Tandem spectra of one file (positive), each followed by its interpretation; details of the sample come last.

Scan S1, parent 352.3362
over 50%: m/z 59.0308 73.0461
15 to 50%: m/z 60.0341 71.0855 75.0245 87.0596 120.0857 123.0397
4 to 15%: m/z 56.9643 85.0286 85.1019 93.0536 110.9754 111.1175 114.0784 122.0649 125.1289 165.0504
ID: Low-mass fragments fit 93.0536 C3H9O3+, 85.0286 C4H5O2+, 71.0855 C5H11+. Formula: undetermined. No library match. It comes off at 22.1 min.

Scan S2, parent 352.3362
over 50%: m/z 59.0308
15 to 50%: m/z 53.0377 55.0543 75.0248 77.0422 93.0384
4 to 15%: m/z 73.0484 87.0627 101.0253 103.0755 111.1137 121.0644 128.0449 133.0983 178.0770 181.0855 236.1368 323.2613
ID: Low-mass fragments fit 121.0644 C8H9O+, 103.0755 C5H11O2+, 55.0543 C4H7+, 53.0377 C4H5+. Formula: undetermined. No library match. It comes off at 22.1 min.

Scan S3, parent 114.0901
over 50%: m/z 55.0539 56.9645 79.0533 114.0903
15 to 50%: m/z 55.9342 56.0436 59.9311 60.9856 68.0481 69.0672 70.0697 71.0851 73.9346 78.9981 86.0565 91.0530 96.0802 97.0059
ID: Composition C6H12NO+; not identified further. Some main peaks are unassigned, so the spectrum may be mixed. It comes off at 22.1 min.

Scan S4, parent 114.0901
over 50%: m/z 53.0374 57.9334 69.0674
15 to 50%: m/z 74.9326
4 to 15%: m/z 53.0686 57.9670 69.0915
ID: Composition C6H12NO+; not identified further. Some main peaks are unassigned, so the spectrum may be mixed. It comes off at 22.1 min.

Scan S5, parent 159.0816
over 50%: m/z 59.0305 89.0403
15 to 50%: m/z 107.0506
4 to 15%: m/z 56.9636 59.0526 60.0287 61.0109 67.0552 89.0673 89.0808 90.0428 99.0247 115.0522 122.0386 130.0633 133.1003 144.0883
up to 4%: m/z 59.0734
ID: Formula: undetermined. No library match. It comes off at 22.2 min.

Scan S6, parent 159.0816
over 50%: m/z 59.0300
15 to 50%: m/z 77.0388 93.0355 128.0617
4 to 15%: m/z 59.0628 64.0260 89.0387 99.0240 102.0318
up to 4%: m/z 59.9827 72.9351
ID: Low-mass fragments fit 89.0387 C7H5+, 77.0388 C6H5+. Formula: undetermined. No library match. It comes off at 22.2 min.

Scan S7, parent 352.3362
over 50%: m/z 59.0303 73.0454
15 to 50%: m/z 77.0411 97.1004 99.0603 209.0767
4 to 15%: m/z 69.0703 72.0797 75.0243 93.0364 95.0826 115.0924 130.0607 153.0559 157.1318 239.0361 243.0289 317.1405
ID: Low-mass fragments fit 97.1004 C7H13+, 72.0797 C4H10N+, 69.0703 C5H9+. Formula: undetermined. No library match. It comes off at 22.2 min.

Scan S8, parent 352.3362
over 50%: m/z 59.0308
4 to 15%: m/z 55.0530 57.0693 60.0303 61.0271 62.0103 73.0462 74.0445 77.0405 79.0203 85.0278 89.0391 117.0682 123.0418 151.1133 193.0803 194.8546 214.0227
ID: Low-mass fragments fit 117.0682 C9H9+, 85.0278 C4H5O2+, 61.0271 C2H5O2+, 57.0693 C4H9+, 55.0530 C4H7+. Formula: undetermined. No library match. It comes off at 22.2 min.

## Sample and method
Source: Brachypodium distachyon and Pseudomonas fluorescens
MS platform: 6520 Quadrupole Time-of-Flight LC/MS
Study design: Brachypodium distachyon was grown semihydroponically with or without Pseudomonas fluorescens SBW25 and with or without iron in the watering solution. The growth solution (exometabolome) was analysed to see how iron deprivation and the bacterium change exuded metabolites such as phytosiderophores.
This injection: strain: Bd21 and SBW25; material: plant growth solution
Project: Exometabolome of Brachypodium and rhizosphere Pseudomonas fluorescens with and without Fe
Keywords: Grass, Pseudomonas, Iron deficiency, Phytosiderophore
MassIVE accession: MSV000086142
